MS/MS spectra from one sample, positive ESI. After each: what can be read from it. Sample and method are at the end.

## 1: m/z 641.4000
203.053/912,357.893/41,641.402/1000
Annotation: Ion formula probably C36H58NaO8+. A better scan would help confirm this. (p = 0.66). Observed at 17.1 min.
Annotated peaks: 203.053 C6H12NaO6+; 641.402 C36H58NaO8+ precursor

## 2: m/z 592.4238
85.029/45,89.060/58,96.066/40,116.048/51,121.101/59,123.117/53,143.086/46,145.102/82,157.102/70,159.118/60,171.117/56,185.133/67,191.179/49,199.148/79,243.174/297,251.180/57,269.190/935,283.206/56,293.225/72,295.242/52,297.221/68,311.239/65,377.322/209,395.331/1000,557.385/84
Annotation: Small ions: 171.117 C13H15+, 157.102 C12H13+, 145.102 C11H13+, 123.117 C9H15+, 121.101 C9H13+, 89.060 C4H9O2+. No confident formula. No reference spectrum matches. Observed at 17.1 min.

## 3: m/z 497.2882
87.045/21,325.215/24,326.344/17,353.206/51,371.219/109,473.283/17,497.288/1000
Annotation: Likely formula C28H42O6 ([M+Na]+, ion C28H42NaO6+). A better scan would help confirm this. (p = 0.86). Observed at 17.2 min.
Annotated peaks: 325.215 C20H30NaO2+ (C8H12O4 lost); 371.219 C21H32NaO4+ (C7H10O2 lost); 497.288 C28H42NaO6+ precursor

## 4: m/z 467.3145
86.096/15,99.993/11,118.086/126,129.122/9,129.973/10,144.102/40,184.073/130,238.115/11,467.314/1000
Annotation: Small ions: 144.102 C7H14NO2+, 118.086 C5H12NO2+, 86.096 C5H12N+. No confident formula. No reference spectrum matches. Observed at 17.2 min.

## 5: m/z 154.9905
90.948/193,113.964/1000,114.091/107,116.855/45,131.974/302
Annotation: Likely inorganic or metal-containing ion. (p = 0.65). Observed at 17.3 min.

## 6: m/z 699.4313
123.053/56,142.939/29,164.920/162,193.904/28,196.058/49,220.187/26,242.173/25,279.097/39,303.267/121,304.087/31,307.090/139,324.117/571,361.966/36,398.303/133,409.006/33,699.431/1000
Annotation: Ion formula probably C36H60N4NaO8+. Another ion of the same compound would help confirm this. (p = 0.63). Observed at 17.3 min.
Annotated peaks: 123.053 C4H8N2NaO+; 196.058 C7H11NNaO4+; 242.173 C11H25NNaO3+; 279.097 C13H15N2O5+; 307.090 C12H16N2NaO6+; 324.117 C12H19N3NaO6+; 699.431 C36H60N4NaO8+ precursor

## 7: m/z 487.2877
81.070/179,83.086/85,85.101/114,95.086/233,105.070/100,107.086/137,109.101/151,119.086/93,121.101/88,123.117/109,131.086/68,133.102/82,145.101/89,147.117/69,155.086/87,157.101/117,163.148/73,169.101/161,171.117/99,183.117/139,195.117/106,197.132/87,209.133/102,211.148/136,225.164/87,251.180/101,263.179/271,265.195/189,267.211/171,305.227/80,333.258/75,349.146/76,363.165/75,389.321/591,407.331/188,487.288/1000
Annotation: Mass differences fit SO3 to 407.331. Small ions: 171.117 C13H15+, 169.101 C13H13+, 163.148 C12H19+, 157.101 C12H13+, 155.086 C12H11+, 147.117 C11H15+, 145.101 C11H13+, 133.102 C10H13+, 131.086 C10H11+, 123.117 C9H15+, 121.101 C9H13+, 119.086 C9H11+, 109.101 C8H13+, 107.086 C8H11+, 105.070 C8H9+, 95.086 C7H11+, 85.101 C6H13+, 83.086 C6H11+, 81.070 C6H9+. Ranked ion formulas (unconfirmed): C29H43O4S+ (score 0.34, explains 100%). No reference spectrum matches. Observed at 17.4 min.

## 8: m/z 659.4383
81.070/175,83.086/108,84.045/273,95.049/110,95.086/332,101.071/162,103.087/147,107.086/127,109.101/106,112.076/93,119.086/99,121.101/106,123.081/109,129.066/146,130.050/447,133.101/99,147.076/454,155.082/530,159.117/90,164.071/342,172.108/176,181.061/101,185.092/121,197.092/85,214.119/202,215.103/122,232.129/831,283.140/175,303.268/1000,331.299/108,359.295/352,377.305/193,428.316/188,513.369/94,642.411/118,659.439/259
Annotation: [M+H]+ of C36H58N4O7; a weak lead is Fusaristatin A, C=C1NC(=O)C(C)C(CCC(C)C(=O)C=CC(C)=CCCC(C)CCCCCC)OC(=O)C(CCC(N)=O)NC(=O)C(C)CNC1=O or something close to it. (p = 0.69). Observed at 17.4 min.
Chance of each structure for C36H58N4O7 [M+H]+: Fusaristatin A, C=C1NC(=O)C(C)C(CCC(C)C(=O)C=CC(C)=CCCC(C)CCCCCC)OC(=O)C(CCC(N)=O)NC(=O)C(C)CNC1=O 0.69; other 0.31
Annotated peaks: 81.070 C6H9+; 83.086 C6H11+; 84.045 C4H6NO+; 95.049 C6H7O+; 95.086 C7H11+; 101.071 C4H9N2O+; 103.087 C4H11N2O+; 107.086 C8H11+; 109.101 C8H13+; 112.076 C6H10NO+; 119.086 C9H11+; 121.101 C9H13+; 123.081 C8H11O+; 129.066 C5H9N2O2+; 130.050 C5H8NO3+; 133.101 C10H13+; 147.076 C5H11N2O3+; 155.082 C7H11N2O2+; 159.117 C12H15+; 164.071 C9H10NO2+; 172.108 C7H14N3O2+; 181.061 C8H9N2O3+; 185.092 C8H13N2O3+; 197.092 C9H13N2O3+; 214.119 C9H16N3O3+; 215.103 C9H15N2O4+; 232.129 C9H18N3O4+; 283.140 C12H19N4O4+; 303.268 C21H35O+; 331.299 C23H39O+; 359.295 C24H39O2+; 377.305 C24H41O3+; 428.316 C27H42NO3+; 513.369 C31H49N2O4+ (C5H10N2O3 lost); 642.411 C36H56N3O7+ (NH3 lost); 659.439 C36H59N4O7+ precursor

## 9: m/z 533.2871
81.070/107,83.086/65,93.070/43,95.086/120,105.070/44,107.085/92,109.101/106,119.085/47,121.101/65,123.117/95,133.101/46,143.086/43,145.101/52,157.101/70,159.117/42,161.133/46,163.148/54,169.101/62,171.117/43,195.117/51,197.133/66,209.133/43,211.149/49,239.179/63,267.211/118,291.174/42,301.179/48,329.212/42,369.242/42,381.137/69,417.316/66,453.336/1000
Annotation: Small ions: 169.101 C13H13+, 163.148 C12H19+, 157.101 C12H13+, 145.101 C11H13+, 123.117 C9H15+, 121.101 C9H13+, 109.101 C8H13+, 107.085 C8H11+, 95.086 C7H11+, 83.086 C6H11+, 81.070 C6H9+. No confident formula. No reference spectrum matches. Observed at 17.4 min.

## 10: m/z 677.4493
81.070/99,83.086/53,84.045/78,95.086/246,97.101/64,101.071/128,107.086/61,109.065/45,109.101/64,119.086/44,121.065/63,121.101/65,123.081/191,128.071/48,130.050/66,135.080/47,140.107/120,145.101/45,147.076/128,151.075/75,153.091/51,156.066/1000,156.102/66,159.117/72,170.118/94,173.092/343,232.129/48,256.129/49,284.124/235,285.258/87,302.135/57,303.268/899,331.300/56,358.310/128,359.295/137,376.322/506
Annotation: Ion formula probably C36H61N4O8+. (p = 0.74). Observed at 17.4 min.
Annotated peaks: 81.070 C6H9+; 83.086 C6H11+; 84.045 C4H6NO+; 95.086 C7H11+; 97.101 C7H13+; 101.071 C4H9N2O+; 107.086 C8H11+; 109.065 C7H9O+; 109.101 C8H13+; 119.086 C9H11+; 121.065 C8H9O+; 121.101 C9H13+; 123.081 C8H11O+; 128.071 C6H10NO2+; 130.050 C5H8NO3+; 135.080 C9H11O+; 140.107 C8H14NO+; 145.101 C11H13+; 147.076 C5H11N2O3+; 151.075 C9H11O2+; 153.091 C9H13O2+; 156.066 C7H10NO3+; 156.102 C8H14NO2+; 159.117 C12H15+; 170.118 C9H16NO2+; 173.092 C7H13N2O3+; 232.129 C9H18N3O4+; 256.129 C11H18N3O4+; 284.124 C12H18N3O5+; 285.258 C21H33+; 302.135 C12H20N3O6+; 303.268 C21H35O+; 331.300 C23H39O+; 358.310 C24H40NO+; 359.295 C24H39O2+; 376.322 C24H42NO2+

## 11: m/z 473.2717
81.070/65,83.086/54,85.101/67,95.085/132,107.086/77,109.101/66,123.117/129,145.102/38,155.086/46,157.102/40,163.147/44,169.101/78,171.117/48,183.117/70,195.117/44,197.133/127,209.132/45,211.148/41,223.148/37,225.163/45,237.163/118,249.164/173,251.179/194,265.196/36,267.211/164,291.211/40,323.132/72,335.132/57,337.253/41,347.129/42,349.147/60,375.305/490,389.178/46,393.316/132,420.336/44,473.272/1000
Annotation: Mass differences fit SO3 to 393.316. Ranked ion formulas (unconfirmed): C28H41O4S+ (score 0.69, explains 100%). The first would be C28H40O4S as [M+H]+. Assuming C28H41O4S+: fragments: 393.316 C28H41O+, 389.178 C22H29O4S+, 375.305 C28H39+, 349.147 C19H25O4S+, 337.253 C24H33O+, 335.132 C18H23O4S+, 323.132 C17H23O4S+, 291.211 C22H27+, 267.211 C20H27+, 251.179 C19H23+, 249.164 C19H21+, 237.163 C18H21+, 225.163 C17H21+, 223.148 C17H19+, 211.148 C16H19+, 209.132 C16H17+, 197.133 C15H17+, 195.117 C15H15+, 183.117 C14H15+, 171.117 C13H15+, 169.101 C13H13+, 157.102 C12H13+, 155.086 C12H11+, 145.102 C11H13+, 123.117 C9H15+, 109.101 C8H13+, 107.086 C8H11+, 95.085 C7H11+, 85.101 C6H13+, 83.086 C6H11+, 81.070 C6H9+. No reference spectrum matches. Observed at 17.4 min.

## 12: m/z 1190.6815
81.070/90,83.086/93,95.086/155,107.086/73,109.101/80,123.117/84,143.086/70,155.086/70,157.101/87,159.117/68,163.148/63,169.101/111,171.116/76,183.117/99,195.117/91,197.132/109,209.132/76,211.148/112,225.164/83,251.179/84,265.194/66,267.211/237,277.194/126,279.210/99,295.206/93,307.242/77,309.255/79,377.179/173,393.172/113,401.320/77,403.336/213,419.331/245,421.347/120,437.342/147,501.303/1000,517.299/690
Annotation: Small ions: 171.116 C13H15+, 169.101 C13H13+, 163.148 C12H19+, 159.117 C12H15+, 157.101 C12H13+, 155.086 C12H11+, 143.086 C11H11+, 123.117 C9H15+, 109.101 C8H13+, 107.086 C8H11+, 95.086 C7H11+, 83.086 C6H11+, 81.070 C6H9+. No confident formula. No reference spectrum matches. Observed at 17.4 min.

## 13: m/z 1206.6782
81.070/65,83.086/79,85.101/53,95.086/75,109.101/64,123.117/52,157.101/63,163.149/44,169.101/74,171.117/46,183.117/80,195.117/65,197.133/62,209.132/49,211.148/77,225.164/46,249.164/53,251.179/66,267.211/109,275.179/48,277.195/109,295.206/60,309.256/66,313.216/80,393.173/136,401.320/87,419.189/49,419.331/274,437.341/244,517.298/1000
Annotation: Likely formula C32H50O8S ([2M+NH4]+, ion C64H104NO16S2+). Another ion of the same compound would help confirm this. (p = 0.74). Observed at 17.4 min.
Annotated peaks: 81.070 C6H9+; 83.086 C6H11+; 85.101 C6H13+; 95.086 C7H11+; 109.101 C8H13+; 123.117 C9H15+; 157.101 C12H13+; 163.149 C12H19+; 169.101 C13H13+; 171.117 C13H15+; 183.117 C14H15+; 195.117 C15H15+; 197.133 C15H17+; 209.132 C16H17+; 211.148 C16H19+; 225.164 C17H21+; 249.164 C19H21+; 251.179 C19H23+; 267.211 C20H27+; 275.179 C21H23+; 277.195 C21H25+; 295.206 C21H27O+; 313.216 C21H29O2+; 393.173 C21H29O5S+; 401.320 C30H41+; 419.189 C23H31O5S+; 419.331 C30H43O+; 437.341 C30H45O2+; 517.298 C30H45O5S+

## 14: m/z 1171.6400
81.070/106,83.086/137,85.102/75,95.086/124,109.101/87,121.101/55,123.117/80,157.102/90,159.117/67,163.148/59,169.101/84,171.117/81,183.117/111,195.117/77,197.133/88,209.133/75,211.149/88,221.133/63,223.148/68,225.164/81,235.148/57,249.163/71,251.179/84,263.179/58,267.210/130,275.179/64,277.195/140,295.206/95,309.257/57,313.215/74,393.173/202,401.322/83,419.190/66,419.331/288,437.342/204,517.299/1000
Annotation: Small ions: 171.117 C13H15+, 169.101 C13H13+, 163.148 C12H19+, 159.117 C12H15+, 157.102 C12H13+, 123.117 C9H15+, 121.101 C9H13+, 109.101 C8H13+, 95.086 C7H11+, 85.102 C6H13+, 83.086 C6H11+, 81.070 C6H9+. No confident formula. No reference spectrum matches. Observed at 17.4 min.

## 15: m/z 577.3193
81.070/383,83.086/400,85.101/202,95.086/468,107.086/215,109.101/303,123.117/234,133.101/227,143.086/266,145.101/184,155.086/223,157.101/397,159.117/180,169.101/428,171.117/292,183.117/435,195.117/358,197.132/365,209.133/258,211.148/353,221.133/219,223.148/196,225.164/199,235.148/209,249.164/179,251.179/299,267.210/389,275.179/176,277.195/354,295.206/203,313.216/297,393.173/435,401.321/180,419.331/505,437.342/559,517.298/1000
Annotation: Mass differences fit C2H4O2 to 517.298. Small ions: 171.117 C13H15+, 169.101 C13H13+, 159.117 C12H15+, 157.101 C12H13+, 155.086 C12H11+, 145.101 C11H13+, 143.086 C11H11+, 133.101 C10H13+, 123.117 C9H15+, 109.101 C8H13+, 107.086 C8H11+, 95.086 C7H11+, 85.101 C6H13+, 83.086 C6H11+, 81.070 C6H9+. Ranked ion formulas (unconfirmed): C32H49O7S+ (score 0.09, explains 100%). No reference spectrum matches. Observed at 17.4 min.

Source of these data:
Source: Fusarium culmorum
Acquired on: Q-Exactive
Preparation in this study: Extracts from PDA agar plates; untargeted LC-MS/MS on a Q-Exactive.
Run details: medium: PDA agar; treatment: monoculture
Project: Fusarium - Serratia Interaction
Keywords: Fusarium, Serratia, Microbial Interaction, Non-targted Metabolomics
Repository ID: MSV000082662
